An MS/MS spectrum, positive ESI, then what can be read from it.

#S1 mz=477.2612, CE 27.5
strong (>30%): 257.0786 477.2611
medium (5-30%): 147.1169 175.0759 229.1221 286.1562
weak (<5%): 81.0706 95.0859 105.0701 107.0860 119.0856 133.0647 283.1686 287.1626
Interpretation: Tentative composition C28H38NaO5+.
Annotated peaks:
- 81.0706 C6H9+
- 95.0859 C7H11+
- 105.0701 C8H9+
- 107.0860 C8H11+
- 119.0856 C9H11+
- 133.0647 C9H9O+
- 147.1169 C11H15+
- 175.0759 C11H11O2+
- 229.1221 C15H17O2+
- 257.0786 C13H14NaO4+
- 286.1562 C18H22O3+•
- 287.1626 C16H24NaO3+
- 477.2611 C28H38NaO5+ (precursor)
